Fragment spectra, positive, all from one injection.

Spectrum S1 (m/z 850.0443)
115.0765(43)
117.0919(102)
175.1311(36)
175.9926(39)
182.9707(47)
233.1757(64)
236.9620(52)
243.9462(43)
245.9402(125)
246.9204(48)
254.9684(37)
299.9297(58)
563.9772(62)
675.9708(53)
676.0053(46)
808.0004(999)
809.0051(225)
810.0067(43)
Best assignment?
Neutral losses: C3H6 to 808.0004. No confident formula. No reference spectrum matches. tR 601 s.

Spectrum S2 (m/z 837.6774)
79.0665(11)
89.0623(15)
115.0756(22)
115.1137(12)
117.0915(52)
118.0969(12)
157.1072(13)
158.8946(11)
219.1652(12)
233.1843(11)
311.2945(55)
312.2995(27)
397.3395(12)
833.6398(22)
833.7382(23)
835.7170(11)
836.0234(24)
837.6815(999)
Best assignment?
No confident formula. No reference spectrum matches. tR 471 s.

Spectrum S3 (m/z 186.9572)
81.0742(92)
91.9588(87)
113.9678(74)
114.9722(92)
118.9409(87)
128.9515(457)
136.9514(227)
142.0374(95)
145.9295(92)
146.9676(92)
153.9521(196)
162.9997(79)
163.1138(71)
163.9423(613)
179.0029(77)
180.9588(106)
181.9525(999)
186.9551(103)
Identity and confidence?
Likely inorganic or metal-containing ion. Confidence 0.80. tR 148 s.

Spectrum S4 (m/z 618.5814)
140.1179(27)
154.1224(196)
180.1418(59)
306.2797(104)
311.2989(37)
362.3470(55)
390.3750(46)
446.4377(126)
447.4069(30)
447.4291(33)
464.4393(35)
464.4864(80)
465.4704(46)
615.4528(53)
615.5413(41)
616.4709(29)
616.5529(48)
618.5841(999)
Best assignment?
Candidate ion formulas, none certain: C40H76NO3+ 0.35. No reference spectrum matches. tR 549 s.

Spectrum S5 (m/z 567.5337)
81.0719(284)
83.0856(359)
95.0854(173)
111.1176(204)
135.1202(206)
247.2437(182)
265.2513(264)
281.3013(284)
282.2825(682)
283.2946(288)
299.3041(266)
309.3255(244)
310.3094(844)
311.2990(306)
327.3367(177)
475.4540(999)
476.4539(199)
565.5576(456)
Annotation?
Tentative composition C36H71O4+. Much of the strong signal is not assigned to this ion. tR 521 s.

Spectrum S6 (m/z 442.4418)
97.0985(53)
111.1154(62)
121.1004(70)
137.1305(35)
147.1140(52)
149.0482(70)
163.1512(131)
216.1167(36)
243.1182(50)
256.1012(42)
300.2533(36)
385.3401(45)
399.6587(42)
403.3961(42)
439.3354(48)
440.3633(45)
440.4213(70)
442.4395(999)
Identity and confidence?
No confident formula. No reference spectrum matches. tR 453 s.

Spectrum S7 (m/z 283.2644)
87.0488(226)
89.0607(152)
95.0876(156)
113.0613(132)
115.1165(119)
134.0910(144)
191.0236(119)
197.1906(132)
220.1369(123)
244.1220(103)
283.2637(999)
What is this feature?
Tentative composition C18H35O2+. This scan alone may not settle the call. tR 512 s.

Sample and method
Mass spectrometer: maXis
Method: RP C18 LC-MS/MS positive, maXis qTOF
Run type: blank
Data set: AMG 500 antibiotics 09222016
Repository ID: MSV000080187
